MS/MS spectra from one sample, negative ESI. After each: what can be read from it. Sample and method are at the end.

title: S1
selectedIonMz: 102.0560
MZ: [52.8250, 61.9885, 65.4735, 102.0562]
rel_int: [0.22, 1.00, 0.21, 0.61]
The ion is C4H8NO2-. A better scan would help confirm this. Much of the strong signal is not assigned to this ion. The spectrum may be mixed. It comes off at 249 s. Collision energy 50.

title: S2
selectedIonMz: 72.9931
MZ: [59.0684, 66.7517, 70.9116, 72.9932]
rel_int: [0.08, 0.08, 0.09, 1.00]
The ion is C2HO3-. Another ion of the same compound would help confirm this. It comes off at 264 s. Collision energy 30.

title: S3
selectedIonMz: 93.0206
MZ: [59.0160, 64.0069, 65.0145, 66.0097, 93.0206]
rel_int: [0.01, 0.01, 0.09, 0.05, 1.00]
C3HN4-; most likely C3H2N4 as [M-H]-. No structure assigned. It comes off at 260 s. Collision energy 40.

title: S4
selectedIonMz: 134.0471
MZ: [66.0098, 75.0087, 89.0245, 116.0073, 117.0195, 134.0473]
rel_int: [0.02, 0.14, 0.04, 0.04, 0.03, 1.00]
The ion is C5H4N5-. It comes off at 256 s. Collision energy 10.

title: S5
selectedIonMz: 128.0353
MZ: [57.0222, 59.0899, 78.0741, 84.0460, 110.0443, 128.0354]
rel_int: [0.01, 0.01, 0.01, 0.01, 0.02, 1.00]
Ion formula probably C5H6NO3-. It comes off at 261 s. Collision energy 20.

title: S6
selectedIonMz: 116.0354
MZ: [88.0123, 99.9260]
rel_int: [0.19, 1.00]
The ion is C4H6NO3-. A better scan would help confirm this. It comes off at 254 s. Collision energy 40.

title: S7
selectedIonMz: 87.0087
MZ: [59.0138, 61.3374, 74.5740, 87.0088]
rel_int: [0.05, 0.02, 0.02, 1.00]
C3H3O3-; most likely C3H4O3 as [M-H]-. No structure assigned. A better scan would help confirm this. It comes off at 264 s. Collision energy 20.
Ranked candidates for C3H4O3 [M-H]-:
- Glycidic acid, O=C(O)C1CO1 23%
- Pyruvic acid, CC(=O)C(=O)O 8%
- other 69%
Assigned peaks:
- 59.0138 C2H3O2- (loss of CO)
- 87.0088 C3H3O3- precursor

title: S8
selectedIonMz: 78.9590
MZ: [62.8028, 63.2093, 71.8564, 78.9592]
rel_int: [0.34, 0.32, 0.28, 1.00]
The ion is O3P-. Possibly formed in the source. The spectrum may be mixed. It comes off at 255 s. Collision energy 30.

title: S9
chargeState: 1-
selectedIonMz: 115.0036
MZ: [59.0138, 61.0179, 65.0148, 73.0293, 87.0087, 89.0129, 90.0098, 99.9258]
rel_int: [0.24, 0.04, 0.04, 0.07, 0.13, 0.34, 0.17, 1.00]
C4H3O4-; most likely C4H4O4 as [M-H]-. No structure assigned. Much of the strong signal is not assigned to this ion. It comes off at 260 s. Collision energy 50.

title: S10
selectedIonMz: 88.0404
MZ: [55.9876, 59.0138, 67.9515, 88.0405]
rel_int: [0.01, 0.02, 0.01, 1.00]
C3H6NO2-; most likely C3H7NO2 as [M-H]-. No structure assigned. It comes off at 257 s. Collision energy 40.

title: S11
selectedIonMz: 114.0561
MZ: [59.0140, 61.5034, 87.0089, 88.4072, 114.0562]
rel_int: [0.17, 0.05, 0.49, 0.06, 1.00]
The ion is C5H8NO2-. A better scan would help confirm this. It comes off at 262 s. Collision energy 40.

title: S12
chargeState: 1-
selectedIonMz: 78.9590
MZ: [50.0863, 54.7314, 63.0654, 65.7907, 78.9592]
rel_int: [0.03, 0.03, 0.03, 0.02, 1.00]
The ion is O3P-. Possibly formed in the source. It comes off at 263 s. Collision energy 30.

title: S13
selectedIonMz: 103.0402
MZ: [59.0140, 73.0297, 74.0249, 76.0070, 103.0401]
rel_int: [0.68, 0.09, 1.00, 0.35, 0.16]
The ion is C4H7O3-. It comes off at 266 s. Collision energy 40.

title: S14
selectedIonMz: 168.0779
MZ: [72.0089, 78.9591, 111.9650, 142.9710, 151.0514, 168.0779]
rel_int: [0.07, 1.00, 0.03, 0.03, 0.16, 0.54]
The ion is C7H10N3O2-. A better scan would help confirm this. Much of the strong signal is not assigned to this ion. The spectrum may be mixed. It comes off at 263 s. Collision energy 30.

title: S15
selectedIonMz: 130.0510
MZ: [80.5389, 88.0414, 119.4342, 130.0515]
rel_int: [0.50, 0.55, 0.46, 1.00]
The ion is C5H8NO3-. A better scan would help confirm this. The spectrum may be mixed. It comes off at 255 s. Collision energy 40.

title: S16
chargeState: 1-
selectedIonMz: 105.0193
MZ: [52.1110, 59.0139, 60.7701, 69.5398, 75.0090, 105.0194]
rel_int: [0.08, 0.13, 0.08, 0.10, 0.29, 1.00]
The ion is C3H5O4-. Class: Organooxygen compounds. It comes off at 251 s. Collision energy 30.
Assigned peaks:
- 59.0139 C2H3O2- (loss of CH2O2)
- 75.0090 C2H3O3- (loss of CH2O)
- 105.0194 C3H5O4- precursor

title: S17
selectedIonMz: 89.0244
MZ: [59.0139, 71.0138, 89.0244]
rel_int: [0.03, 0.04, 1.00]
Tentatively Glyceraldehyde, O=CC(O)CO or a related isomer (C3H6O3, [M-H]-). It comes off at 267 s. Collision energy 30.
Ranked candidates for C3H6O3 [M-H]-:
- Lactic acid, CC(O)C(=O)O 30%
- Glyceraldehyde, O=CC(O)CO 23%
- other 47%
Assigned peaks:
- 59.0139 C2H3O2- (loss of CH2O)
- 71.0138 C3H3O2- (loss of H2O)
- 89.0244 C3H5O3- precursor

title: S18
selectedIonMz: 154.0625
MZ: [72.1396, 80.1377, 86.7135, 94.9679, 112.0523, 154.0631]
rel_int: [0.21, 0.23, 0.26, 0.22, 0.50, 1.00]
The ion is C6H8N3O2-. A better scan would help confirm this. It comes off at 252 s. Collision energy 30.

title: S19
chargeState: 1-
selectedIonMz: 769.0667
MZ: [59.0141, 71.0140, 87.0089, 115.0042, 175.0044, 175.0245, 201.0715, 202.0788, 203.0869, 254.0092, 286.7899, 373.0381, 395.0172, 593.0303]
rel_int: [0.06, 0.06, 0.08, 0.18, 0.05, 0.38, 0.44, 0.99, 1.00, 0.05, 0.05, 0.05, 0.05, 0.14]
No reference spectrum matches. Formula: undetermined. By mass alone: 115.0042 C4H3O4-, 87.0089 C3H3O3-, 71.0140 C3H3O2-, 59.0141 C2H3O2-. It comes off at 261 s. Collision energy 40.

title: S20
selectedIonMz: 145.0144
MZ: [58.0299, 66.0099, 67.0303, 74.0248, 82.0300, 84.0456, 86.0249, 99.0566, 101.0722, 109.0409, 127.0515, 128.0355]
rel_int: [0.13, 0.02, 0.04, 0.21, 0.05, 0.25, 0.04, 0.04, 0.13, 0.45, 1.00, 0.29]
The ion is C5H5O5-. Much of the strong signal is not assigned to this ion. The spectrum may be mixed. It comes off at 261 s. Collision energy 40.

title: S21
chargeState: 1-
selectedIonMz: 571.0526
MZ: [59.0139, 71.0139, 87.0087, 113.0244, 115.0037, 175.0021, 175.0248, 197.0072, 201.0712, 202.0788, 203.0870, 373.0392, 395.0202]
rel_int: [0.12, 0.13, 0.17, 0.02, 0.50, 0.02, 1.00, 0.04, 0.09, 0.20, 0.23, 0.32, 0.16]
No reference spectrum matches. Formula: undetermined. Precursor loses C6H8O6 to 395.0202. By mass alone: 115.0037 C4H3O4-, 87.0087 C3H3O3-, 71.0139 C3H3O2-, 59.0139 C2H3O2-. It comes off at 260 s. Collision energy 40.

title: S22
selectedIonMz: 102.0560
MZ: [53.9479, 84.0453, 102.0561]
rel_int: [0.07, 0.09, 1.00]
The ion is C4H8NO2-. A better scan would help confirm this. It comes off at 266 s. Collision energy 50.
Assigned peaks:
- 84.0453 C4H6NO- (loss of H2O)
- 102.0561 C4H8NO2- precursor

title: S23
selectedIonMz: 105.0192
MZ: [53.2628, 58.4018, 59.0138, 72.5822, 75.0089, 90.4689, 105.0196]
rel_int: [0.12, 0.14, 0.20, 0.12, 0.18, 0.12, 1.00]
Ion formula probably C3H5O4-. It comes off at 257 s. Collision energy 30.

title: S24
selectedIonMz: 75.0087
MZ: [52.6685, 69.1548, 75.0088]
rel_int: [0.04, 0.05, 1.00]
Ion formula probably C2H3O3-. Possibly formed in the source. It comes off at 257 s. Collision energy 40.

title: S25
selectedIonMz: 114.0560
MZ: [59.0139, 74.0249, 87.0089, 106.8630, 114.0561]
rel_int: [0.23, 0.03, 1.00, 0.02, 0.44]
Ion formula probably C5H8NO2-. Much of the strong signal is not assigned to this ion. It comes off at 256 s. Collision energy 40.

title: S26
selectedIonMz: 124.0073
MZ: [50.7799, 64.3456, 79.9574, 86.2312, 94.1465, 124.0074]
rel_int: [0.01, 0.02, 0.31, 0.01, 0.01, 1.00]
C2H6NO3S-; most likely C2H7NO3S as [M-H]-. No structure assigned. A better scan would help confirm this. It comes off at 264 s. Collision energy 30.
Ranked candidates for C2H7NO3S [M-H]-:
- Taurine, NCCS(=O)(=O)O 27%
- other 73%

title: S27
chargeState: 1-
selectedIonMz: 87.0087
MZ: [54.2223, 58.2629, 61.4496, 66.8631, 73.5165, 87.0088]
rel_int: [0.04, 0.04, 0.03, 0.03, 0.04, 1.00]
The ion is C3H3O3-. A better scan would help confirm this. It comes off at 252 s. Collision energy 20.

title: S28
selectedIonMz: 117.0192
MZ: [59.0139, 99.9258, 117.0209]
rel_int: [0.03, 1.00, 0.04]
The ion is C4H5O4-. The spectrum may be mixed. It comes off at 248 s. Collision energy 50.

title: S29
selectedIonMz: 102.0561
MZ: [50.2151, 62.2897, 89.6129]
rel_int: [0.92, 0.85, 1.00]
The ion is C4H8NO2-. A better scan would help confirm this. Much of the strong signal is not assigned to this ion. The spectrum may be mixed. It comes off at 255 s. Collision energy 50.

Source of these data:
MS platform: Thermo Orbitrap Exploris 120
Run type: pooled QC
Sample metadata: chromatography: HILIC; Premier ZHILIC column (2.1 × 100 mm, 1.7 μm); material: Colon
Data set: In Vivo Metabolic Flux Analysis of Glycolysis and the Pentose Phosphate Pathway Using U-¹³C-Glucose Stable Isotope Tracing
